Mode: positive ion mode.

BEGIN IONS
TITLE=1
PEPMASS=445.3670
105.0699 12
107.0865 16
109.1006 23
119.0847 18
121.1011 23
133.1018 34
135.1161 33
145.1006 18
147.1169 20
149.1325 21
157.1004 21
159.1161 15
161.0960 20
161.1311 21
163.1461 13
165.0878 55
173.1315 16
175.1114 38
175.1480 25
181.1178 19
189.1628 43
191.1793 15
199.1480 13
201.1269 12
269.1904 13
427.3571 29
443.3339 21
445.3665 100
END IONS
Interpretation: C29H49O3+; most likely C29H48O3 as [M+H]+. No structure assigned. Estimated probability 0.84. Retention 6.8 min.
Annotated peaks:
  445.3665 = C29H49O3+ precursor
  427.3571 = C29H47O2+ (H2O lost)
  201.1269 = C14H17O+
  199.1480 = C15H19+
  191.1793 = C14H23+
  189.1628 = C14H21+
  175.1480 = C13H19+
  175.1114 = C12H15O+
  161.0960 = C11H13O+
  159.1161 = C12H15+
  157.1004 = C12H13+
  149.1325 = C11H17+
  135.1161 = C10H15+
  119.0847 = C9H11+
  109.1006 = C8H13+
  105.0699 = C8H9+

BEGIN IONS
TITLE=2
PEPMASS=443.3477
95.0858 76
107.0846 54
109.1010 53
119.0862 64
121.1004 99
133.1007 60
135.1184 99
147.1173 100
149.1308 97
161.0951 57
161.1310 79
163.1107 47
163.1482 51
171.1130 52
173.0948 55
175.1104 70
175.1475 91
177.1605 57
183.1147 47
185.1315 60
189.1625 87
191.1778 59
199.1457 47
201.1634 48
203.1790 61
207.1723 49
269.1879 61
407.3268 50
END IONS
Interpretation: Ion formula probably C27H48NaO3+. Estimated probability 0.83. Retention 6.9 min.
Annotated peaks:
  269.1879 = C17H26NaO+
  207.1723 = C12H24NaO+
  203.1790 = C15H23+
  201.1634 = C15H21+
  185.1315 = C14H17+
  175.1475 = C13H19+
  163.1482 = C12H19+
  163.1107 = C11H15O+
  161.0951 = C11H13O+
  119.0862 = C9H11+
  109.1010 = C8H13+
  107.0846 = C8H11+
  95.0858 = C7H11+

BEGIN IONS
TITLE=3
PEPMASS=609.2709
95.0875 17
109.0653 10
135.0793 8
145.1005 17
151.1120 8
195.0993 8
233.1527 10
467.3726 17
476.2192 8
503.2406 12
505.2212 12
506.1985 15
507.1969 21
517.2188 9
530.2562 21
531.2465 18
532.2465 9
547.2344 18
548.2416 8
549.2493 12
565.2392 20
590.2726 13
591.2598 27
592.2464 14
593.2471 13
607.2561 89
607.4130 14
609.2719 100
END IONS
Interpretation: Ion formula probably C35H37N4O6+. Retention 6.9 min.

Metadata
Source: Atta texana
MS platform: maXis
Material: fungus garden
Method: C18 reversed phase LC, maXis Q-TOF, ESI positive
Setting: fungus garden layer C
Extract: dichloromethane-methanol (2:1)
Dataset: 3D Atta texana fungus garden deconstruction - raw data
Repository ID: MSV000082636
